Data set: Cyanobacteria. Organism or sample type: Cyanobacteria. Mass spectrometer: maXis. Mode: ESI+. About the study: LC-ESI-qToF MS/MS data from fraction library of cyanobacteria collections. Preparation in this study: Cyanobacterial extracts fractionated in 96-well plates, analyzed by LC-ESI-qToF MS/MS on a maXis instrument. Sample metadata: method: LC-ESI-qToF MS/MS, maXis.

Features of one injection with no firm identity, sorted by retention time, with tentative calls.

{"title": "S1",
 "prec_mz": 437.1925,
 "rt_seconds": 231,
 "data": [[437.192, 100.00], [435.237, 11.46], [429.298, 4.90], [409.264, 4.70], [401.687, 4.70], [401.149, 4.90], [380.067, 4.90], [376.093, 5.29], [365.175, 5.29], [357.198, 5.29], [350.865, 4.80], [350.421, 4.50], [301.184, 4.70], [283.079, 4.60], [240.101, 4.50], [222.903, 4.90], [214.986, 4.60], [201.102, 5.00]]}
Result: Ion formula probably C24H30NaO6+. Another ion of the same compound would help confirm this.

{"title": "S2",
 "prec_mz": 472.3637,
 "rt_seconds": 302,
 "data": [[472.363, 100.00, "precursor"], [469.392, 1.11], [455.351, 1.26], [454.351, 3.37, "C26H48NO5+ (H2O lost)"], [428.174, 1.58], [405.162, 1.54], [395.700, 0.92], [392.157, 1.85], [370.139, 1.04], [369.140, 1.51], [311.264, 0.89], [285.945, 0.83], [237.153, 3.80], [236.148, 17.24, "C10H22NO5+"], [235.180, 0.81], [188.098, 0.81], [144.101, 1.91, "C7H14NO2+"], [131.069, 0.81, "C6H11O3+"]]}
Result: Ion formula probably C26H50NO6+. (p = 0.61)

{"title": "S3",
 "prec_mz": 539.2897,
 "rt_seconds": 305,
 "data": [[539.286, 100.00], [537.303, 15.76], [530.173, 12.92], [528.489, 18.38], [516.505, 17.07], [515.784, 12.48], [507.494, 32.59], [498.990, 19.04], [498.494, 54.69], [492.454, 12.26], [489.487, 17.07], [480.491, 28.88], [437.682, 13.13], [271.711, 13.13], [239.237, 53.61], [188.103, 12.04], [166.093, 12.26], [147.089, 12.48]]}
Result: Ion formula probably C25H47O10S+. Another ion of the same compound would help confirm this. Much of the strong signal is not assigned to this ion.

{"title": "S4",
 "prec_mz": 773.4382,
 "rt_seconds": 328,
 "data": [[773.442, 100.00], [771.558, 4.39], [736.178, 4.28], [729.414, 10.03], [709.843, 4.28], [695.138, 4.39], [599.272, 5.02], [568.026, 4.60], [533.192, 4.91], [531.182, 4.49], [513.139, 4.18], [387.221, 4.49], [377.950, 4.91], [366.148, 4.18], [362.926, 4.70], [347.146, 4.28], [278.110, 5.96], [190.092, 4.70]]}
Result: Ion formula probably C41H66NaO12+. This scan alone may not settle the call.

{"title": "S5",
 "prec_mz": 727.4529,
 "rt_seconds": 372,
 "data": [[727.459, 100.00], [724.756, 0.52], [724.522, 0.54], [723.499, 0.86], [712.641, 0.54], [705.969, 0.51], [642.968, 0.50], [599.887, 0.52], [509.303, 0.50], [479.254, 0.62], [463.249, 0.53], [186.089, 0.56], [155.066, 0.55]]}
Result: Ion formula probably C38H62N4NaO8+. The selected precursor is its M+2 isotope peak.

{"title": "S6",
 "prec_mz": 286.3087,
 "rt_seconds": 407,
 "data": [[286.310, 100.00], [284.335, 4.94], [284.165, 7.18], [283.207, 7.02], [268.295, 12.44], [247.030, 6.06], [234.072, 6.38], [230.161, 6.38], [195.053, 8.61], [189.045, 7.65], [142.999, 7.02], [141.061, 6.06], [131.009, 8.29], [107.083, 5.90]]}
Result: Ion formula probably C18H40NO+. This scan alone may not settle the call.

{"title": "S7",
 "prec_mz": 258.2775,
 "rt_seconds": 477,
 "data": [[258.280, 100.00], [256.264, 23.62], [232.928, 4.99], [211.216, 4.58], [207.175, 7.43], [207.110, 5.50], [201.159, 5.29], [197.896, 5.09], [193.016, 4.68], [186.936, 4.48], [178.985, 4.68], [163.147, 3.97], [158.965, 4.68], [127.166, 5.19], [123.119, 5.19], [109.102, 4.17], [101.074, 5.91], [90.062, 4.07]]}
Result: Ion formula probably C16H36NO+. This scan alone may not settle the call.

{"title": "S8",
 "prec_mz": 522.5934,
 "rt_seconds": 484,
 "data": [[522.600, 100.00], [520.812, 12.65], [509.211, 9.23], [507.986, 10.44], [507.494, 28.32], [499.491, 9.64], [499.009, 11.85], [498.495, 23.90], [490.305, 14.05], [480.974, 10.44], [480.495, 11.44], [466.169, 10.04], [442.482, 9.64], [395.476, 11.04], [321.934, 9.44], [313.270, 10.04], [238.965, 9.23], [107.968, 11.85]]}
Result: Ion formula probably C36H76N+. This scan alone may not settle the call. Much of the strong signal is not assigned to this ion.
